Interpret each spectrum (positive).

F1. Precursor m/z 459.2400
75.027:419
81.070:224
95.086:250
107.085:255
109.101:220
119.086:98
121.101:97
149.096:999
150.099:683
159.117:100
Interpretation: Fragments with one fitting formula: 159.117 C12H15+, 149.096 C10H13O+, 121.101 C9H13+, 119.086 C9H11+, 109.101 C8H13+, 107.085 C8H11+, 95.086 C7H11+, 81.070 C6H9+. RT 4.8 min.

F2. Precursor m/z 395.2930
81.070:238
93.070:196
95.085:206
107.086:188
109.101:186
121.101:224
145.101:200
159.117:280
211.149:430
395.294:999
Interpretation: Fragments with one fitting formula: 159.117 C12H15+, 145.101 C11H13+, 121.101 C9H13+, 109.101 C8H13+, 107.086 C8H11+, 95.085 C7H11+, 93.070 C7H9+, 81.070 C6H9+. RT 4.8 min.

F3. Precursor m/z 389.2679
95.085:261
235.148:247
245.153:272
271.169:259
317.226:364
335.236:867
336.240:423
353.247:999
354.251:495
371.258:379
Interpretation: [M+H-H2O]+ of C24H38O5; best candidate, uncertain: 7-Ketodeoxycholic acid, CC(CCC(=O)O)C1CCC2C3C(=O)CC4CC(O)CCC4(C)C3CC(O)C12C. (p = 0.69). RT 4.6 min.
Chance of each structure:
- 7-Ketodeoxycholic acid, CC(CCC(=O)O)C1CCC2C3C(=O)CC4CC(O)CCC4(C)C3CC(O)C12C as [M+H-H2O]+: 0.69
- CC(CCC(=O)O)C1CCC2C3=CCC4CC(O)CCC4(C)C3=CC(O)C21C as [M+H]+: 0.04
- other: 0.27
Peaks:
- 95.085 C7H11+
- 245.153 C16H21O2+ (loss of C8H16O2)
- 271.169 C18H23O2+ (loss of C6H14O2)
- 317.226 C24H29+ (loss of H8O4)
- 335.236 C24H31O+ (loss of 3 H2O)
- 353.247 C24H33O2+ (loss of 2 H2O)
- 371.258 C24H35O3+ (loss of H2O)

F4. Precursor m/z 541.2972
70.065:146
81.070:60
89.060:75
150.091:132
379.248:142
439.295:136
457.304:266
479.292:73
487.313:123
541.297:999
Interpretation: Fragments with one fitting formula: 150.091 C9H12NO+, 89.060 C4H9O2+, 81.070 C6H9+, 70.065 C4H8N+. Possible markers: 89.060 (polyethylene glycol unit), 70.065 (proline immonium). RT 4.5 min.

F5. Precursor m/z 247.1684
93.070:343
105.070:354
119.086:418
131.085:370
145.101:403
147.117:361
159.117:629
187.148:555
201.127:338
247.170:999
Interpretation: Precursor loses C2H6O to 201.127, C2H4O2 to 187.148. Fragments with one fitting formula: 159.117 C12H15+, 147.117 C11H15+, 145.101 C11H13+, 131.085 C10H11+, 119.086 C9H11+, 105.070 C8H9+, 93.070 C7H9+. RT 4.3 min.

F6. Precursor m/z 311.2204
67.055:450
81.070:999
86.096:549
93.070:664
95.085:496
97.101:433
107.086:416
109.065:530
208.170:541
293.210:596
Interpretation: Precursor loses H2O to 293.210. Fragments with one fitting formula: 109.065 C7H9O+, 107.086 C8H11+, 97.101 C7H13+, 95.085 C7H11+, 93.070 C7H9+, 86.096 C5H12N+, 81.070 C6H9+, 67.055 C5H7+. Possible markers: 86.096 (leucine or isoleucine immonium). RT 4.5 min.

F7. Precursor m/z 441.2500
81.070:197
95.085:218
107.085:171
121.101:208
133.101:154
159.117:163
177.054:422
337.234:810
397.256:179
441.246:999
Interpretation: Fragments with one fitting formula: 159.117 C12H15+, 133.101 C10H13+, 121.101 C9H13+, 107.085 C8H11+, 95.085 C7H11+, 81.070 C6H9+. RT 4.5 min.

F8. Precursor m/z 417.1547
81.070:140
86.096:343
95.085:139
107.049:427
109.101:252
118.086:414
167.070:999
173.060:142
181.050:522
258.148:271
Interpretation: Candidate ion formulas, none certain: C23H21N4O4+ 0.27. Fragments with one fitting formula: 118.086 C5H12NO2+, 109.101 C8H13+, 107.049 C7H7O+, 95.085 C7H11+, 86.096 C5H12N+, 81.070 C6H9+. Possible markers: 86.096 (leucine or isoleucine immonium). RT 4.8 min.

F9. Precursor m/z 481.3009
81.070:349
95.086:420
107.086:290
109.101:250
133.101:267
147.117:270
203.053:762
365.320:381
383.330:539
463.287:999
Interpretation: Fragments with one fitting formula: 147.117 C11H15+, 133.101 C10H13+, 109.101 C8H13+, 107.086 C8H11+, 95.086 C7H11+, 81.070 C6H9+. RT 5.3 min.

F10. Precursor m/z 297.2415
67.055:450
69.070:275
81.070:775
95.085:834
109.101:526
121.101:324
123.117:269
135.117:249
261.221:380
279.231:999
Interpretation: Tentatively the lipid FA 18:1;O2 (C18H34O4, [M+H-H2O]+). (p = 0.55). RT 4.4 min.
Peaks:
- 67.055 C5H7+
- 69.070 C5H9+
- 81.070 C6H9+
- 95.085 C7H11+
- 109.101 C8H13+ (loss of C10H20O3)
- 121.101 C9H13+ (loss of C9H20O3)
- 123.117 C9H15+ (loss of C9H18O3)
- 135.117 C10H15+ (loss of C8H18O3)
- 261.221 C18H29O+ (loss of 2 H2O)
- 279.231 C18H31O2+ (loss of H2O)

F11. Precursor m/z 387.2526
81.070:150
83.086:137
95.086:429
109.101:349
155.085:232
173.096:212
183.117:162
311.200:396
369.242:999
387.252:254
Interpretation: Ion C24H35O4+, likely [M+H]+ of C24H34O4; structure open. (p = 0.78). RT 5.1 min.
Chance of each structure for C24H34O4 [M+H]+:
- 12alpha-hydroxy-3-oxochola-4,6-dien-24-oate, CC(CCC(=O)O)C1CCC2C3C=CC4=CC(=O)CCC4(C)C3CC(O)C12C: 0.31
- CC(CCC(=O)O)C1CCC2C3C(=O)C=C4C=C(O)CCC4(C)C3CCC12C: 0.04
- other: 0.65
Peaks:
- 81.070 C6H9+
- 83.086 C6H11+
- 95.086 C7H11+
- 109.101 C8H13+
- 155.085 C12H11+
- 173.096 C12H13O+
- 183.117 C14H15+
- 311.200 C21H27O2+ (loss of C3H8O2)
- 369.242 C24H33O3+ (loss of H2O)
- 387.252 C24H35O4+ precursor

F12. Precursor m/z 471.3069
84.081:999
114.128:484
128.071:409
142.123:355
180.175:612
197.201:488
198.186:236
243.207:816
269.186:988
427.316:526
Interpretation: Candidate ion formulas, none certain: C24H43N2O7+ 0.22. Precursor loses CO2 to 427.316. Fragments with one fitting formula: 142.123 C8H16NO+, 128.071 C6H10NO2+, 114.128 C7H16N+, 84.081 C5H10N+. Possible markers: 84.081 (lysine or pipecolate immonium). RT 4.3 min.

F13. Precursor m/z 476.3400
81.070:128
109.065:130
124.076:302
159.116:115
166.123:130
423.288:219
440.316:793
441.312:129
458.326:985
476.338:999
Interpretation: Fragments with one fitting formula: 166.123 C10H16NO+, 159.116 C12H15+, 124.076 C7H10NO+, 109.065 C7H9O+, 81.070 C6H9+. RT 5.0 min.

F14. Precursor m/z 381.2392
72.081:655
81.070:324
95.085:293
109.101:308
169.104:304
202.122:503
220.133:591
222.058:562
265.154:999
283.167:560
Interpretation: Candidate ion formulas, none certain: C20H33N2O5+ 0.08. Fragments with one fitting formula: 109.101 C8H13+, 95.085 C7H11+, 81.070 C6H9+, 72.081 C4H10N+. RT 4.2 min.

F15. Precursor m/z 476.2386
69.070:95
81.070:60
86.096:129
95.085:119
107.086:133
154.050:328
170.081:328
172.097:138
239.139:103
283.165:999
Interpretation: Candidate ion formulas, none certain: C24H34N3O7+ 0.43. Fragments with one fitting formula: 170.081 C8H12NO3+, 154.050 C7H8NO3+, 107.086 C8H11+, 95.085 C7H11+, 86.096 C5H12N+, 81.070 C6H9+, 69.070 C5H9+. RT 4.5 min.

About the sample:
Organism or sample type: Homo sapiens
MS platform: Q Exactive
Preparation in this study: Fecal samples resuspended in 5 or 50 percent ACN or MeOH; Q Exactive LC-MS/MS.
Extract: 5% acetonitrile
Material: feces
Data set: Fecal characterization test dataset
